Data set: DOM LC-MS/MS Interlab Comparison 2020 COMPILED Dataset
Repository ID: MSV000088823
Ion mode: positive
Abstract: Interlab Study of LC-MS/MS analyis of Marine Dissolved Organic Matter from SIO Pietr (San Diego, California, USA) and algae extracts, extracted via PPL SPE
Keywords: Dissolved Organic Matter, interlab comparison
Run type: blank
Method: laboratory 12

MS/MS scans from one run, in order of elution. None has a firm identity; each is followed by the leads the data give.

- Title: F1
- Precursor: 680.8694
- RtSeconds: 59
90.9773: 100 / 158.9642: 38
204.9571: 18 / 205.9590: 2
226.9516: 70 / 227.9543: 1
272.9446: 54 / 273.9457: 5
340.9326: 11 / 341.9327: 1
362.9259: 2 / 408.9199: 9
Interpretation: Likely inorganic or metal-containing ion.

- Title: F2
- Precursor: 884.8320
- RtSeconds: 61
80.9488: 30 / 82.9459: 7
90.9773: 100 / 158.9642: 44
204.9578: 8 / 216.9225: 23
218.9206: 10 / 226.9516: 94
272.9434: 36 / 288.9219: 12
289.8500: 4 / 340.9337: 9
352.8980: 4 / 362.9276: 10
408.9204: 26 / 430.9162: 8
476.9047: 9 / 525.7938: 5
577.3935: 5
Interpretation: Reads as salt cluster ion (C12H23O24S2PNa7K2+).

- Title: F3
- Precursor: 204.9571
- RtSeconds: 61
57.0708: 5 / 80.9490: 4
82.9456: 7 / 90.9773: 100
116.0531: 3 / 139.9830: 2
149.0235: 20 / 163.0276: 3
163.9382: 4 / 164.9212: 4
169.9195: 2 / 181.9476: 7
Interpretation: Likely inorganic or metal-containing ion.

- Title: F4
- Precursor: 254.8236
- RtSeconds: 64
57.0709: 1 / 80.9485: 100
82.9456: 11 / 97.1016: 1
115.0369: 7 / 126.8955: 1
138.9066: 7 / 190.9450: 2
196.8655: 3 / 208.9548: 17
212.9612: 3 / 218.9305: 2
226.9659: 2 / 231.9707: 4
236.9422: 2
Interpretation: Likely inorganic or metal-containing ion.

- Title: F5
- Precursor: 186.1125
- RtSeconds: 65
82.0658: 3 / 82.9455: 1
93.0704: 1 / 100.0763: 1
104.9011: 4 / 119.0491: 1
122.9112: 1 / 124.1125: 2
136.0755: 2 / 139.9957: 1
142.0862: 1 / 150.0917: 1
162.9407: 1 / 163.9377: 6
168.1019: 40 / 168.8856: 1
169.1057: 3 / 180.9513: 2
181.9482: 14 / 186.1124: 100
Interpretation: [M+H]+ of C9H15NO3; a weak lead is Ecgonine, CN1C2CCC1C(C(=O)O)C(O)C2 or something close to it.
Structure candidates for C9H15NO3 [M+H]+, most likely first: Ecgonine, CN1C2CCC1C(C(=O)O)C(O)C2 (43%) | 5-hydroxy-1-azabicyclo[4.2.1]nonane-6-carboxylic acid, O=C(O)C12CCN(CCCC1O)C2 (5%) | C[N+]12CC=C(C[O-])C1(O)C(O)CC2 (4%) | none of these (48%)
Annotated peaks: 82.0658 = C5H8N+ | 136.0755 = C8H10NO+ (loss of CH6O2) | 168.1019 = C9H14NO2+ (loss of H2O) | 186.1124 = precursor

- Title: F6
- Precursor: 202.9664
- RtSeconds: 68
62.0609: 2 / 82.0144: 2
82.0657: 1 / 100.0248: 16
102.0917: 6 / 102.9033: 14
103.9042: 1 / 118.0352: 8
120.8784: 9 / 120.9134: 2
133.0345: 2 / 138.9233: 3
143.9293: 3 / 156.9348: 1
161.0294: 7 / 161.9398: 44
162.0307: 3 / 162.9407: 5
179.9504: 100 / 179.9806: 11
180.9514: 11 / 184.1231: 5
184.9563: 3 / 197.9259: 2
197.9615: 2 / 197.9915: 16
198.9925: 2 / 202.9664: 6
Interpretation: Likely inorganic or metal-containing ion.

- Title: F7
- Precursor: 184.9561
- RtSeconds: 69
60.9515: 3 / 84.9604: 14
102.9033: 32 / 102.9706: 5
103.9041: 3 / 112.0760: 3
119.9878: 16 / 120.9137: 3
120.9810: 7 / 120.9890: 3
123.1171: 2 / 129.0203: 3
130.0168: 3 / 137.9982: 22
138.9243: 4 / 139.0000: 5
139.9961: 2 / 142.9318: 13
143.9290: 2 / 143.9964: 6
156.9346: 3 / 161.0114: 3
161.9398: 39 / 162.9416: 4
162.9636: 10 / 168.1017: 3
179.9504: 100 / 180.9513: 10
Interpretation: Likely inorganic or metal-containing ion.

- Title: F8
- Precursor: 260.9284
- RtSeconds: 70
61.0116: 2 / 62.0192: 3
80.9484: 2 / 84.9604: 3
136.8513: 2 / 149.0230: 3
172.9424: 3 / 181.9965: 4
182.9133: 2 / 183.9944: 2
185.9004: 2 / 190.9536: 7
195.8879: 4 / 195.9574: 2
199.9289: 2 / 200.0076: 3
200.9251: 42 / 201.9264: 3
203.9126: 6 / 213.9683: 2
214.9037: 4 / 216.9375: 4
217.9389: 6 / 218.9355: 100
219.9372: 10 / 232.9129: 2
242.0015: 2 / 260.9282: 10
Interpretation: Likely inorganic or metal-containing ion.

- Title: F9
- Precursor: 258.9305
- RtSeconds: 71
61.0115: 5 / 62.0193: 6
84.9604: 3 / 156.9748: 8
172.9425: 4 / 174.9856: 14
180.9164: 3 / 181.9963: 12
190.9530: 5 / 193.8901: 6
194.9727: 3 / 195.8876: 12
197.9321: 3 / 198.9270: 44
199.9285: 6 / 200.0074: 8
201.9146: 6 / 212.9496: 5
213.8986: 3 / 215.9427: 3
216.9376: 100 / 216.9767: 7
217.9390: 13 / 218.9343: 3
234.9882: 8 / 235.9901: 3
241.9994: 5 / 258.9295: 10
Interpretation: Likely inorganic or metal-containing ion.

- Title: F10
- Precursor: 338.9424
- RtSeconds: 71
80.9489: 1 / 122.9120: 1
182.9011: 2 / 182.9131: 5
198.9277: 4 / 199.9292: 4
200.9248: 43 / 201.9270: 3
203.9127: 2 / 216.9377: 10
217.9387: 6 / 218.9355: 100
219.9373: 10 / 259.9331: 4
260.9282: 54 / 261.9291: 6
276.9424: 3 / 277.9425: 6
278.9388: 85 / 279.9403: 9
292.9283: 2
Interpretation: Likely inorganic or metal-containing ion.

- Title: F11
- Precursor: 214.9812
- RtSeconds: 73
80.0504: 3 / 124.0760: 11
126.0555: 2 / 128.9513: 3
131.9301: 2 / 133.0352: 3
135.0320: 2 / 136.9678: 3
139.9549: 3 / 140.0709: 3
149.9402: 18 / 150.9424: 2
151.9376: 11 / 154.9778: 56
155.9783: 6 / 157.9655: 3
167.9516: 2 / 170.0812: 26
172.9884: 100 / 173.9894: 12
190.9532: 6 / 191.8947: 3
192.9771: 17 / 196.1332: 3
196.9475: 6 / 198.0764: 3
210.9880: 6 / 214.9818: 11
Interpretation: Likely inorganic or metal-containing ion.

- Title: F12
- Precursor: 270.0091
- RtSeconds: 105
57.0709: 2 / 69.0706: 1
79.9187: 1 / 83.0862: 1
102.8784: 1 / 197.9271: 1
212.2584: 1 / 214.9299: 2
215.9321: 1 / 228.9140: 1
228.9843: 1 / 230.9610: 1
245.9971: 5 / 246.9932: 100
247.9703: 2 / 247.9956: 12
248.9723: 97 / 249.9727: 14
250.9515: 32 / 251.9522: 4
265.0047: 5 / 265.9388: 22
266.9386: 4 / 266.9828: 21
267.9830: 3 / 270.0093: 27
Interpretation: Likely inorganic or metal-containing ion.

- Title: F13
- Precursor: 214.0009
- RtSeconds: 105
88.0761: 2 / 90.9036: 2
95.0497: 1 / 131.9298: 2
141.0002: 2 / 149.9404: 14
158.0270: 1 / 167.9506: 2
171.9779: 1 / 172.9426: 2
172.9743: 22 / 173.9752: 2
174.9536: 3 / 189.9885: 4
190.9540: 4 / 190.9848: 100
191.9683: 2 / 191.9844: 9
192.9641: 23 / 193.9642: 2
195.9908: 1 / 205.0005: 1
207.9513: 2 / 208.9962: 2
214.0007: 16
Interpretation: Likely inorganic or metal-containing ion.

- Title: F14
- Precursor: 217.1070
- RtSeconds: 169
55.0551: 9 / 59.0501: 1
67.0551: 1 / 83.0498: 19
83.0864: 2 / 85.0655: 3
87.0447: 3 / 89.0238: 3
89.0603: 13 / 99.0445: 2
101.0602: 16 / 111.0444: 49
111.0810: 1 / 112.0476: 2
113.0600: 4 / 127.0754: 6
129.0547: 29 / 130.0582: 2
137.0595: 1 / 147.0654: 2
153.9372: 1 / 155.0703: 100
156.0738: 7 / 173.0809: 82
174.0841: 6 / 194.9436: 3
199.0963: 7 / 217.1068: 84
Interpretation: [M+H]+ of C10H16O5; a weak lead is Lactone G (AA-DEG), O=C1CCCCC(=O)OCCOCCO1 or something close to it.
Structure candidates for C10H16O5 [M+H]+, most likely first: Lactone G (AA-DEG), O=C1CCCCC(=O)OCCOCCO1 (42%) | none of these (58%)
Annotated peaks: 55.0551 = C4H7+ | 83.0498 = C5H7O+ | 89.0603 = C4H9O2+ | 101.0602 = C5H9O2+ | 111.0444 = C6H7O2+ | 127.0754 = C7H11O2+ (loss of C3H6O3) | 129.0547 = C6H9O3+ (loss of C4H8O2) | 155.0703 = C8H11O3+ (loss of C2H6O2) | 173.0809 = C8H13O4+ (loss of C2H4O) | 199.0963 = C10H15O4+ (loss of H2O) | 217.1068 = precursor

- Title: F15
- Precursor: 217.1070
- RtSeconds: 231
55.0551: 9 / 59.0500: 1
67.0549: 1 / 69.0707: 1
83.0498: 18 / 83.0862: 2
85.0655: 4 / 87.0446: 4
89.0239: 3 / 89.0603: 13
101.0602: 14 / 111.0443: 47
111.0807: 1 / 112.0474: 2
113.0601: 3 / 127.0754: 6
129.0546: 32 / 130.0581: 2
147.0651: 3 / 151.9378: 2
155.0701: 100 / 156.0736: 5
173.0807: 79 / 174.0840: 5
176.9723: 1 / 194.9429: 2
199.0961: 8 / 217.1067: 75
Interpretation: [M+H]+ of C10H16O5; a weak lead is Lactone G (AA-DEG), O=C1CCCCC(=O)OCCOCCO1 or something close to it.
Structure candidates for C10H16O5 [M+H]+, most likely first: Lactone G (AA-DEG), O=C1CCCCC(=O)OCCOCCO1 (42%) | none of these (58%)
Annotated peaks: 55.0551 = C4H7+ | 83.0498 = C5H7O+ | 85.0655 = C5H9O+ | 89.0603 = C4H9O2+ | 101.0602 = C5H9O2+ | 111.0443 = C6H7O2+ | 127.0754 = C7H11O2+ (loss of C3H6O3) | 129.0546 = C6H9O3+ (loss of C4H8O2) | 155.0701 = C8H11O3+ (loss of C2H6O2) | 173.0807 = C8H13O4+ (loss of C2H4O) | 199.0961 = C10H15O4+ (loss of H2O) | 217.1067 = precursor

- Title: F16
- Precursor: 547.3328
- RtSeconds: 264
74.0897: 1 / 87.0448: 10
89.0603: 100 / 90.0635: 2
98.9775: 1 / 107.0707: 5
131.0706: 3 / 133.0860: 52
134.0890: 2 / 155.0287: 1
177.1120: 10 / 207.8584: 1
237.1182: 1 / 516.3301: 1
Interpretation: Likely dodecaethylene glycol, OCCOCCOCCOCCOCCOCCOCCOCCOCCOCCOCCOCCO (C24H50O13, [M+H]+). Class: Organooxygen compounds.
Structure candidates for C24H50O13 [M+H]+, most likely first: dodecaethylene glycol, OCCOCCOCCOCCOCCOCCOCCOCCOCCOCCOCCOCCO (84%) | none of these (16%)
Annotated peaks: 87.0448 = C4H7O2+ | 89.0603 = C4H9O2+ from *CCOCCO | 107.0707 = C4H11O3+ from *OCCOCCO | 133.0860 = C6H13O3+ from *CCOCCOCCO | 177.1120 = C8H17O4+ from *CCOCCOCCOCCO

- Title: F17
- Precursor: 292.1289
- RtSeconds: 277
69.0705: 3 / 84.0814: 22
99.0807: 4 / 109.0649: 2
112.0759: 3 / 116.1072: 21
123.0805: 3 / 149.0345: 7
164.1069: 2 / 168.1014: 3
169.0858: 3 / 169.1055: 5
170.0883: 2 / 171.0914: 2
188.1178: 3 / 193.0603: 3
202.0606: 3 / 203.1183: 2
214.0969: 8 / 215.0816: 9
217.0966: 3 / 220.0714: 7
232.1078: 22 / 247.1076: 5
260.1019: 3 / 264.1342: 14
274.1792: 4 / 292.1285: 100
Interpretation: Tentative composition C14H18N3O4+.
Annotated peaks: 69.0705 = C5H9+ | 84.0814 = C5H10N+ | 99.0807 = C6H11O+ | 109.0649 = C7H9O+ | 112.0759 = C6H10NO+ | 116.1072 = C6H14NO+ | 149.0345 = C7H5N2O2+ | 164.1069 = C10H14NO+ | 168.1014 = C9H14NO2+ | 169.0858 = C9H13O3+ | 171.0914 = C11H11N2+ | 188.1178 = C11H14N3+ | 193.0603 = C9H9N2O3+ (loss of C5H9NO) | 202.0606 = C10H8N3O2+ (loss of C4H10O2) | 203.1183 = C12H15N2O+ (loss of C2H3NO3) | 214.0969 = C12H12N3O+ (loss of C2H6O3) | 215.0816 = C12H11N2O2+ (loss of C2H7NO2) | 217.0966 = C12H13N2O2+ (loss of C2H5NO2) | 220.0714 = C10H10N3O3+ (loss of C4H8O) | 232.1078 = C12H14N3O2+ (loss of C2H4O2) | 247.1076 = C13H15N2O3+ (loss of CH3NO) | 260.1019 = C13H14N3O3+ (loss of CH4O) | 264.1342 = C13H18N3O3+ (loss of CO) | 292.1285 = precursor

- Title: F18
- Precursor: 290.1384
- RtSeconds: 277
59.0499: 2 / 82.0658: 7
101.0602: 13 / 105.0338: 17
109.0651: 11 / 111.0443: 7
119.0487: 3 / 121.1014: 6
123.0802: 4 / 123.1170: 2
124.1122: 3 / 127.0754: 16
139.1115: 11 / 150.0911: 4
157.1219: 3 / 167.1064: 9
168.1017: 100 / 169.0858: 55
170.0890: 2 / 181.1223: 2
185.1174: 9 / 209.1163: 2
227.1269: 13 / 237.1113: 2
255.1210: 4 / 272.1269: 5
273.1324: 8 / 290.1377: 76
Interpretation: [M+H]+ of C16H19NO4; best candidate, uncertain: Benzoylecgonine, CN1C2CCC1C(C(=O)O)C(OC(=O)c1ccccc1)C2.
Structure candidates for C16H19NO4 [M+H]+, most likely first: Benzoylecgonine, CN1C2CCC1C(C(=O)O)C(OC(=O)c1ccccc1)C2 (66%) | CN1C2CCC1C(C(=O)c1ccccc1)C(O)C2C(=O)O (6%) | CN1C2CCC1CC(OC(=O)c1ccccc1)(C(=O)O)C2 (4%) | none of these (24%)
Annotated peaks: 82.0658 = C5H8N+ | 101.0602 = C5H9O2+ | 105.0338 = C7H5O+ | 109.0651 = C7H9O+ | 111.0443 = C6H7O2+ | 127.0754 = C7H11O2+ | 139.1115 = C9H15O+ | 150.0911 = C9H12NO+ | 167.1064 = C10H15O2+ | 168.1017 = C9H14NO2+ | 169.0858 = C9H13O3+ | 185.1174 = C10H17O3+ | 290.1377 = precursor

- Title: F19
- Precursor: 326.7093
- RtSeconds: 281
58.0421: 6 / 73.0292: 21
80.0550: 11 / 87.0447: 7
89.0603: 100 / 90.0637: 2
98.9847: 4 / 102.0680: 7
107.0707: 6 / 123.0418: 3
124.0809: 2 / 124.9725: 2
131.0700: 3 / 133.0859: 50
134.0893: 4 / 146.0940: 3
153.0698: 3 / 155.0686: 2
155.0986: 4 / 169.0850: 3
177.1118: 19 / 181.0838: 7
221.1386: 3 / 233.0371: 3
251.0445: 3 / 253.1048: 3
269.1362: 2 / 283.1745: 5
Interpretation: Low-mass fragments fit 107.0707 C4H11O3+, 89.0603 C4H9O2+, 87.0447 C4H7O2+, 73.0292 C3H5O2+. Often a marker: 89.0603 (polyethylene glycol unit); isomers are possible. No formula scored well. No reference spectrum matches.
